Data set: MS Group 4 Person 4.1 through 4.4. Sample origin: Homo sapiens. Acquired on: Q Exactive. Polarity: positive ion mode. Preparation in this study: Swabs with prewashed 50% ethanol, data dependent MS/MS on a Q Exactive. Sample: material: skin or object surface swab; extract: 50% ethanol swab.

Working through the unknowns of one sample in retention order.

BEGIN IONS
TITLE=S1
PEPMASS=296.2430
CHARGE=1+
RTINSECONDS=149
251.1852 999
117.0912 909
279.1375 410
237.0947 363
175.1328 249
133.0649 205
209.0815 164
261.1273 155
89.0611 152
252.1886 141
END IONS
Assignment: C14H34NO5+; most likely C14H30O5 as [M+NH4]+. No structure assigned.

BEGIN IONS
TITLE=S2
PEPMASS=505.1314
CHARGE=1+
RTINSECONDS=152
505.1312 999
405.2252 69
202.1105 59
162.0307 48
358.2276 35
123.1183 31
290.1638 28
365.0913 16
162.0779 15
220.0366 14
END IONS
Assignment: Small ions: 162.0779 C7H8N5+. No formula scored well. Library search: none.

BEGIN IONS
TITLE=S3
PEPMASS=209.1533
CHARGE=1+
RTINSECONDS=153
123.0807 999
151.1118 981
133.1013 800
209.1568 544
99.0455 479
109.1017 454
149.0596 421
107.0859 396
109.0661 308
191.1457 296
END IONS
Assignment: Small ions: 151.1118 C10H15O+, 133.1013 C10H13+, 123.0807 C8H11O+, 109.1017 C8H13+, 107.0859 C8H11+. No formula scored well. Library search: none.

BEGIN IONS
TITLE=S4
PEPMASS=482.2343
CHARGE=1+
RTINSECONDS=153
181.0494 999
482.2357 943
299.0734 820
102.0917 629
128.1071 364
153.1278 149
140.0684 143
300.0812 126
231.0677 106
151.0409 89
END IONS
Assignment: Small ions: 153.1278 C10H17O+, 128.1071 C7H14NO+, 102.0917 C5H12NO+. No formula scored well. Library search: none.

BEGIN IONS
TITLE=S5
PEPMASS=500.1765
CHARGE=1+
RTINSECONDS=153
181.0493 999 C9H9O4+
182.0528 114
102.0916 98
325.0910 91
401.2642 84
140.0686 80
199.0629 72
343.1090 55
155.0724 50
142.1244 48
END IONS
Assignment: Best ion formula, uncertain: C22H30NO12+. Another ion of the same compound would help confirm this. (p = 0.83)

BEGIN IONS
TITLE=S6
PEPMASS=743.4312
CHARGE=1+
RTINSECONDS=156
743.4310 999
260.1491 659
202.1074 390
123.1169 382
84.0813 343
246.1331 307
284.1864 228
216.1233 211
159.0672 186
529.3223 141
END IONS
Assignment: Small ions: 159.0672 C8H7N4+, 84.0813 C5H10N+. No formula scored well. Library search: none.

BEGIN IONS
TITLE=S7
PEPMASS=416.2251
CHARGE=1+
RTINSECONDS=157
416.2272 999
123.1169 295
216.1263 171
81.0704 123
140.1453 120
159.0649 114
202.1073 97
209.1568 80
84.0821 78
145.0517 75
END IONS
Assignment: Small ions: 145.0517 C7H5N4+, 81.0704 C6H9+. No formula scored well. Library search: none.

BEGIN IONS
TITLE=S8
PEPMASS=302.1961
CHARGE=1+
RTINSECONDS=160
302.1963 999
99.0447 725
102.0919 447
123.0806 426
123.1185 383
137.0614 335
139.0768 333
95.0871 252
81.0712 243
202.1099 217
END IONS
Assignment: Ion formula C15H28NO5+; adduct and structure open. This scan alone may not settle the call.
